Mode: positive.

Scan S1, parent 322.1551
{x:69.0701 | ab:221 | id:C5H9+; x:130.0651 | ab:54 | id:C9H8N+; x:155.0606 | ab:360 | id:C10H7N2+; x:156.0685 | ab:51; x:157.0760 | ab:156 | id:C10H9N2+; x:169.0763 | ab:93 | id:C11H9N2+; x:185.0711 | ab:72 | id:C11H9N2O+; x:254.0926 | ab:999 | id:C14H12N3O2+; x:266.0926 | ab:474 | id:C15H12N3O2+; x:322.1540 | ab:357 | id:C19H20N3O2+ precursor}
Result: Tentatively C=CC(C)(C)c1[nH]c2ccccc2c1C=c1nc(O)c(=C)[nH]c1=O (C19H19N3O2, [M+H]+). Likely class: Indoles and derivatives. Estimated probability 0.68. It comes off at 16.6 min.
Candidates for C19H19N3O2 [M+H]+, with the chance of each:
0.68 C=CC(C)(C)c1[nH]c2ccccc2c1C=c1nc(O)c(=C)[nH]c1=O
0.32 other

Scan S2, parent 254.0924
{x:61.0261 | ab:46; x:91.1260 | ab:53; x:130.0656 | ab:69 | id:C9H8N+; x:155.0605 | ab:328 | id:C10H7N2+; x:157.0762 | ab:111 | id:C10H9N2+; x:181.8000 | ab:53; x:185.0721 | ab:72 | id:C11H9N2O+; x:226.0978 | ab:113 | id:C13H12N3O+; x:254.0925 | ab:999 | id:C14H12N3O2+ precursor}
Result: C14H12N3O2+; most likely C14H11N3O2 as [M+H]+. No structure assigned. Estimated probability 0.88. It comes off at 16.6 min.
Candidates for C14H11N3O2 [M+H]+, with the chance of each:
0.23 Cc1nc(O)c(C=C2C=Nc3ccccc32)[nH]c1=O (in silico)
0.77 other

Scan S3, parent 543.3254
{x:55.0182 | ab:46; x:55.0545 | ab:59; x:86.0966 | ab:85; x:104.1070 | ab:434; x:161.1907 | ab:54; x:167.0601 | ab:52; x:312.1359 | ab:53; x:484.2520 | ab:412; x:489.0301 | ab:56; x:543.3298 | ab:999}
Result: Probably LPC 18:2, C26H50NO7P, as [M+Na]+. What was isolated is the M+1 isotope of that ion. Estimated probability 0.73. It comes off at 17.9 min.

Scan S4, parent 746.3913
{x:98.0001 | ab:57; x:121.0648 | ab:999 | id:C8H9O+; x:259.9994 | ab:54; x:357.1793 | ab:570 | id:C18H23N5O3+•; x:590.4975 | ab:68; x:746.3883 | ab:345 | id:C44H52N5O6+ precursor}
Result: Ion formula probably C44H52N5O6+. Estimated probability 0.64. It comes off at 18.4 min.
Candidates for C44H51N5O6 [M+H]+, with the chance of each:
0.12 COc1ccc(CNC(C(=O)NC2c3ccccc3CC2O)C(O)C(Cc2ccccc2)NC(=O)C(NC(=O)N2C=Cc3ccccc3C2)C(C)(C)C)cc1
0.88 other

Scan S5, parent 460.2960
{x:52.0210 | ab:53; x:69.0701 | ab:120 | id:C5H9+; x:73.8900 | ab:65; x:260.2938 | ab:66; x:263.1156 | ab:73; x:268.1081 | ab:266 | id:C15H14N3O2+; x:324.1706 | ab:402 | id:C19H22N3O2+; x:336.1710 | ab:349 | id:C20H22N3O2+; x:347.1432 | ab:74; x:391.2256 | ab:147 | id:C24H29N3O2+•; x:392.2325 | ab:999; x:404.2341 | ab:303 | id:C25H30N3O2+; x:460.2947 | ab:816 | id:C29H38N3O2+ precursor}
Result: C29H38N3O2+; most likely C29H37N3O2 as [M+H]+. No structure assigned. Estimated probability 0.97. It comes off at 18.7 min.
Candidates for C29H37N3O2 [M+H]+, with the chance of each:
0.08 Dehydroechinulin, C=CC(C)(C)c1[nH]c2c(CC=C(C)C)cc(CC=C(C)C)cc2c1C=C1NC(=O)C(C)NC1=O
0.07 Cristatin A, C=CC(C)(C)c1[nH]c2c(CC=C(C)C)c(CC=C(C)C)ccc2c1C=C1NC(=O)C(C)NC1=O
0.05 Dehydrovariecolorin L, C=CC(C)(C)c1[nH]c2ccc(CC=C(C)C)c(CC=C(C)C)c2c1C=C1NC(=O)C(C)NC1=O
0.80 other

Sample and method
Sample origin: Camellia sinensis
Acquired on: Thermo Q-Exactive Focus
Sample metadata: time: 2 years storage; material: dark tea leaves; factory: Shaanxi Gudu Fuzhuan Brick Tea Co. Ltd; treatment: Fuzhuan brick tea
Study: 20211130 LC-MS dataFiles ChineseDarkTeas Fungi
Keywords: Chinese dark teas, fungi
Accession: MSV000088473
